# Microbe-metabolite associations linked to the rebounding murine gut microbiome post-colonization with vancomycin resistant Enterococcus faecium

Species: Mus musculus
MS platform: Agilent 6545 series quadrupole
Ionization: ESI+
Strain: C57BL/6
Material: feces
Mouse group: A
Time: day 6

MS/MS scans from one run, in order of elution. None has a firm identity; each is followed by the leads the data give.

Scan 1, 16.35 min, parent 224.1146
44.0491 25 C2H6N+
56.0492 14 C3H6N+
62.0599 32 C2H8NO+
74.0598 100 C3H8NO+
85.0279 9 C4H5O2+
86.0599 85 C4H8NO+
93.0698 10 C7H9+
97.0280 24 C5H5O2+
98.0589 9 C5H8NO+
104.0703 8 C4H10NO2+
126.0550 10 C6H8NO2+ (loss of C2H10O4)
127.0383 8 C6H7O3+ (loss of C2H11NO3)
128.0701 18 C6H10NO2+ (loss of C2H8O4)
140.0702 21 C7H10NO2+ (loss of CH8O4)
158.0811 15 C7H12NO3+ (loss of CH6O3)
170.0811 10 C8H12NO3+ (loss of 3 H2O)
188.0916 55 C8H14NO4+ (loss of 2 H2O)
206.1024 47 C8H16NO5+ (loss of H2O)
Call: C8H18NO6+; most likely C8H17NO6 as [M+H]+. No structure assigned. (p = 0.76)

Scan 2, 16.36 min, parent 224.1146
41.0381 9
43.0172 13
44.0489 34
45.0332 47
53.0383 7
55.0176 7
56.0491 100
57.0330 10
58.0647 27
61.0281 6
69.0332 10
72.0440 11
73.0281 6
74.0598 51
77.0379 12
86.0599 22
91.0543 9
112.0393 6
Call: Low-mass fragments fit 91.0543 C7H7+, 86.0599 C4H8NO+, 77.0379 C6H5+, 74.0598 C3H8NO+, 73.0281 C3H5O2+, 72.0440 C3H6NO+, 61.0281 C2H5O2+, 58.0647 C3H8N+, 57.0330 C3H5O+, 56.0491 C3H6N+, 53.0383 C4H5+, 45.0332 C2H5O+, 44.0489 C2H6N+, 43.0172 C2H3O+, 41.0381 C3H5+.

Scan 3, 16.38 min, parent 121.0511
43.0290 2
52.0181 3 C3H2N+ (loss of C2H3N3)
67.0288 11 C3H3N2+ (loss of C2H2N2)
94.0397 48 C4H4N3+ (loss of HCN)
121.0508 100 C5H5N4+ (precursor)
Call: Likely Purine, c1ncc2nc[nH]c2n1 (C5H4N4, [M+H]+). (p = 0.86).
Possible structures for C5H4N4 [M+H]+ (probability): Purine, c1ncc2nc[nH]c2n1 86% | none of these 14%

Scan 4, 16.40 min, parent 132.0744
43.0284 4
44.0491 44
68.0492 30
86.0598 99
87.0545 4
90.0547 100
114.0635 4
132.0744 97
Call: Unassigned.

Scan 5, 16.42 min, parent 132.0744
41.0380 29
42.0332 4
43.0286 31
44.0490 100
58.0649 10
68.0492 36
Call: Low-mass fragments fit 44.0490 C2H6N+.

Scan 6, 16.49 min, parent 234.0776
112.0727 17 C4H11NNaO+
144.9925 100 C3H6NaO3S+ (loss of C4H11NO)
234.0767 12 C7H17NNaO4S+ (precursor)
Call: C7H17NNaO4S+; most likely C7H17NO4S as [M+Na]+. No structure assigned. (p = 0.87).
Possible structures for C7H17NO4S [M+Na]+ (probability): C[N+](C)(CCO)CCCS(=O)(=O)[O-] 51% | none of these 49%

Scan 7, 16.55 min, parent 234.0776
112.0732 19 C4H11NNaO+
144.9929 100 C3H6NaO3S+ (loss of C4H11NO)
234.0763 11 C7H17NNaO4S+ (precursor)
Call: C7H17NNaO4S+; most likely C7H17NO4S as [M+Na]+. No structure assigned. (p = 0.88).
Possible structures for C7H17NO4S [M+Na]+ (probability): C[N+](C)(CCO)CCCS(=O)(=O)[O-] 51% | none of these 49%

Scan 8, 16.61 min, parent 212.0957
41.0380 43 C3H5+
42.0333 5 C2H4N+
44.0488 13 C2H6N+
45.0327 18 C2H5O+
46.0646 7 C2H8N+
58.0647 100 C3H8N+ dimethyliminium
59.0484 5 C3H7O+
70.0643 4
72.0803 21 C4H10N+
88.0751 14 C4H10NO+
123.0109 4
Call: Likely C[N+](C)(CCO)CCCS(=O)(=O)[O-] (C7H18NO4S, [M]+). Likely class: Organic sulfonic acids and derivatives. (p = 0.81).
Possible structures for C7H17NO4S [M]+ (probability): C[N+](C)(CCO)CCCS(=O)(=O)[O-] 81% | none of these 19%

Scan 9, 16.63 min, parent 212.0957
41.0379 14 C3H5+
45.0326 5 C2H5O+
46.0648 5 C2H8N+
58.0645 11 C3H8N+
59.0485 12 C3H7O+
72.0803 25 C4H10N+
88.0757 4 C4H10NO+
90.0910 37 C4H12NO+
123.0106 39 C3H7O3S+ (loss of C4H11NO)
168.0685 18 C5H14NO3S+ (loss of C2H4O)
212.0949 100 C7H18NO4S+ (precursor)
Call: Composition C7H18NO4S+; not identified further. (p = 1.00).
Possible structures for C7H17NO4S [M+H]+ (probability): C[N+](C)(CCO)CCCS(=O)(=O)[O-] 30% | none of these 70%

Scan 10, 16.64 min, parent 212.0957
41.0380 46 C3H5+
42.0334 4 C2H4N+
44.0491 11 C2H6N+
45.0328 18 C2H5O+
46.0646 6 C2H8N+
58.0647 100 C3H8N+ dimethyliminium
59.0486 8 C3H7O+
70.0646 4 C4H8N+
72.0801 20 C4H10N+
88.0756 14 C4H10NO+
123.0099 5 C3H7O3S+ (loss of C4H11NO)
Call: Likely C[N+](C)(CCO)CCCS(=O)(=O)[O-] (C7H18NO4S, [M]+). (p = 0.81).
Possible structures for C7H17NO4S [M]+ (probability): C[N+](C)(CCO)CCCS(=O)(=O)[O-] 81% | none of these 19%

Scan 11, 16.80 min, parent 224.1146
44.0490 15 C2H6N+
56.0495 23 C3H6N+
58.0645 12 C3H8N+
62.0598 30 C2H8NO+
74.0598 100 C3H8NO+
79.0541 17 C6H7+
86.0601 77 C4H8NO+
93.0694 62 C7H9+
97.0282 28 C5H5O2+
98.0593 11 C5H8NO+
121.0648 11
126.0540 18 C6H8NO2+ (loss of C2H10O4)
128.0703 21 C6H10NO2+ (loss of C2H8O4)
140.0705 45 C7H10NO2+ (loss of CH8O4)
165.0538 16
170.0813 15 C8H12NO3+ (loss of 3 H2O)
188.0918 75 C8H14NO4+ (loss of 2 H2O)
206.1022 68 C8H16NO5+ (loss of H2O)
Call: C8H18NO6+; most likely C8H17NO6 as [M+H]+. No structure assigned. Likely class: Organooxygen compounds. (p = 0.76)

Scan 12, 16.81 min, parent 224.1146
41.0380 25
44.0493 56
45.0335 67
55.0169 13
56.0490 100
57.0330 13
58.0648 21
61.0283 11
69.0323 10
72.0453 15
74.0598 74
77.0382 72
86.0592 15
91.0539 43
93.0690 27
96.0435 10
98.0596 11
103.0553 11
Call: Low-mass fragments fit 91.0539 C7H7+, 77.0382 C6H5+, 74.0598 C3H8NO+, 61.0283 C2H5O2+, 58.0648 C3H8N+, 57.0330 C3H5O+, 56.0490 C3H6N+, 45.0335 C2H5O+, 44.0493 C2H6N+, 41.0380 C3H5+. Commonly read as 91.0539 (benzyl or tropylium), though other structures fit.

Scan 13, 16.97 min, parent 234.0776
112.0733 16 C4H11NNaO+
144.9929 100 C3H6NaO3S+ (loss of C4H11NO)
216.1229 10
234.0761 14 C7H17NNaO4S+ (precursor)
Call: C7H17NNaO4S+; most likely C7H17NO4S as [M+Na]+. No structure assigned. (p = 0.86).
Possible structures for C7H17NO4S [M+Na]+ (probability): C[N+](C)(CCO)CCCS(=O)(=O)[O-] 50% | none of these 50%

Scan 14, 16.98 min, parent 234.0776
42.0332 20 C2H4N+
43.0175 19 C2H3O+
43.0524 12
45.0334 19 C2H5O+
45.0554 13
56.0488 16 C3H6N+
57.0318 9
70.0637 12
72.0808 35 C4H10N+
82.0302 12
84.0811 100 C5H10N+
85.0274 16 C4H5O2+
88.0757 17 C4H10NO+
91.0551 9
107.0721 10
113.0826 15
144.9927 10 C3H6NaO3S+ (loss of C4H11NO)
151.8602 11
Call: C7H17NNaO4S+; most likely C7H17NO4S as [M+Na]+. No structure assigned. Likely class: Organic sulfonic acids and derivatives. This scan alone may not settle the call. (p = 0.84).
Possible structures for C7H17NO4S [M+Na]+ (probability): C[N+](C)(CCO)CCCS(=O)(=O)[O-] 43% | none of these 57%

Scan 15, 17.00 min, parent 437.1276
57.0310 2
58.0647 3
72.0798 3
136.0424 2
146.0450 2
160.9904 4
173.0415 13 C5H10NaO5+
180.0983 3
188.1420 3
199.1646 3
227.0799 3
238.0084 2
249.1577 3
287.0737 9 C10H16NaO8+
305.0868 11 C12H17O9+
377.1049 11 C13H22NaO11+ (loss of C2H4O2)
381.1304 2
437.1257 100 C15H26NaO13+ (precursor)
Call: Composition C15H26NaO13+; not identified further. This scan alone may not settle the call. (p = 0.96)
